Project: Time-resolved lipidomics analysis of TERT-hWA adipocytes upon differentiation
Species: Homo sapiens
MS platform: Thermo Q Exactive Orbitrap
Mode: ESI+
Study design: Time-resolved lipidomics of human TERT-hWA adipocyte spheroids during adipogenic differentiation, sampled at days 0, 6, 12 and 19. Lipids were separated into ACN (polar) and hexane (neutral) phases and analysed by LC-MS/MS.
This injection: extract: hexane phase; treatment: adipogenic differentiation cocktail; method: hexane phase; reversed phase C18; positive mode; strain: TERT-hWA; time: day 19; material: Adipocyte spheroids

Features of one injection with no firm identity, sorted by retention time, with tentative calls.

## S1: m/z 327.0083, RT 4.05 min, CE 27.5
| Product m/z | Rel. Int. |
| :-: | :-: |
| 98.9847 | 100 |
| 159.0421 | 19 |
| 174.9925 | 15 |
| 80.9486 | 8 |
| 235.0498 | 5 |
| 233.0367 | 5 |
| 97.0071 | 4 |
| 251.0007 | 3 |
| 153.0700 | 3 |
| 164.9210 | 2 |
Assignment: Ion formula probably C9H19Cl3O4P+.

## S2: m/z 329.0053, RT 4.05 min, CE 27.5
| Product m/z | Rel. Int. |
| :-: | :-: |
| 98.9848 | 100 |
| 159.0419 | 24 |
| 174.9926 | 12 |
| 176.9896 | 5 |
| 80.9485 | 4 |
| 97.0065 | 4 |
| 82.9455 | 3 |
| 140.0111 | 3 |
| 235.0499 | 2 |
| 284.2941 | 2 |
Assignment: Ion formula probably C9H19Cl3O4P+. The selected precursor is its M+2 isotope peak.

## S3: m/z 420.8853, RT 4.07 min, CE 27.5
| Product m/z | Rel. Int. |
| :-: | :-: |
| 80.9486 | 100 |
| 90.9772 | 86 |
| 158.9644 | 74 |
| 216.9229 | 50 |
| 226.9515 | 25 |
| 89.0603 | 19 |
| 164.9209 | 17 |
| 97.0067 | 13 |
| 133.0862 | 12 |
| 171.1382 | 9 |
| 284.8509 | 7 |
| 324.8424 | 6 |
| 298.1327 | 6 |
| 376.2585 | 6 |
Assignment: Likely inorganic or metal-containing ion. Confidence 0.80.

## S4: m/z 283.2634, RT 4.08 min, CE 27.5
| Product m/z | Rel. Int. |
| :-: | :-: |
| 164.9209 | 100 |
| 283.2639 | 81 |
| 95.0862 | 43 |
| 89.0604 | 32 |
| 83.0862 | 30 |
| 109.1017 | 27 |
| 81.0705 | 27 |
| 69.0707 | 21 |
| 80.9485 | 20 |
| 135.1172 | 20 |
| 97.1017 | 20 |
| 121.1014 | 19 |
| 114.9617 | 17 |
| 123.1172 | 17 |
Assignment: C18H35O2+; most likely C18H34O2 as [M+H]+. No structure assigned. Confidence 0.90.
Peaks: m/z 283.2639 precursor | m/z 135.1172 C10H15+ (C8H20O2 lost) | m/z 123.1172 C9H15+ (C9H20O2 lost) | m/z 121.1014 C9H13+ (C9H22O2 lost) | m/z 109.1017 C8H13+ (C10H22O2 lost) | m/z 97.1017 C7H13+ (C11H22O2 lost) | m/z 95.0862 C7H11+ (C11H24O2 lost) | m/z 83.0862 C6H11+ | m/z 81.0705 C6H9+ | m/z 69.0707 C5H9+

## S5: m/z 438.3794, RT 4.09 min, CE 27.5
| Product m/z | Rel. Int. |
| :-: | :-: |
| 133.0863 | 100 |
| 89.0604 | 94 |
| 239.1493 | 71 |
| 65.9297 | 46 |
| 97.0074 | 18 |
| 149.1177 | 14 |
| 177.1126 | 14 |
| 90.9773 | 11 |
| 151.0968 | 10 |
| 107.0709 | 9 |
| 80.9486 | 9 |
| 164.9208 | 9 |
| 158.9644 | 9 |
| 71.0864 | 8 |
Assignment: C23H52NO6+; most likely C23H48O6 as [M+NH4]+. No structure assigned. Confidence 0.83.
Peaks: m/z 239.1493 C10H23O6+ (C13H29N lost) | m/z 151.0968 C6H15O4+ | m/z 149.1177 C7H17O3+ | m/z 107.0709 C4H11O3+ | m/z 71.0864 C5H11+
Possible structures for C23H48O6 [M+NH4]+ (probability): 2-[2-[2-[2-(2-tridecoxyethoxy)ethoxy]ethoxy]ethoxy]ethanol, CCCCCCCCCCCCCOCCOCCOCCOCCOCCO: 0.15 | CCCCCCCCCCCC(C)OCCOCCOCCOCCOCCO (in silico): 0.08 | other: 0.77

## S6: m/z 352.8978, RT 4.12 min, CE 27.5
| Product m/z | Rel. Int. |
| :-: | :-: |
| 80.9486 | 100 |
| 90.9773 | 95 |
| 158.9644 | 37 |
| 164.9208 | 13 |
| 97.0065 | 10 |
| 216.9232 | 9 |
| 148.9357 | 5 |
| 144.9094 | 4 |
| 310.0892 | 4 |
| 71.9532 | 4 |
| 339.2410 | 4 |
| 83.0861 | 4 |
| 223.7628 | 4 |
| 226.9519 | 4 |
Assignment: Likely inorganic or metal-containing ion. Confidence 0.80.

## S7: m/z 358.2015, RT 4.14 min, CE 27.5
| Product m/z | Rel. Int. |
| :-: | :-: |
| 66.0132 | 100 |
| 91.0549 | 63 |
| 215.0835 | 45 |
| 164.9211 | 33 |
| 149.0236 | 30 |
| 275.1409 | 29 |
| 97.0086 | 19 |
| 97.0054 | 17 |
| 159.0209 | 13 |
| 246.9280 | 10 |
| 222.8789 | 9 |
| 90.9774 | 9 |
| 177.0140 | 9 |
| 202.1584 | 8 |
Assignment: Ion formula probably C21H28NO4+. A better scan would help confirm this. Much of the strong signal is not assigned to this ion.

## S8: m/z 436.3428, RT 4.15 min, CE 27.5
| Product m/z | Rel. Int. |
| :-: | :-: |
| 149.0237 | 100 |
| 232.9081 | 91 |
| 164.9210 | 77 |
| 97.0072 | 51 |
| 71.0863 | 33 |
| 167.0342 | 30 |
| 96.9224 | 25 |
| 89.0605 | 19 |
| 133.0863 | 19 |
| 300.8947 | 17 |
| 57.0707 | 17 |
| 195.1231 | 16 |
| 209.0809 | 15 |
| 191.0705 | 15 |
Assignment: Ion formula probably C26H46NO4+. A better scan would help confirm this. Much of the strong signal is not assigned to this ion.
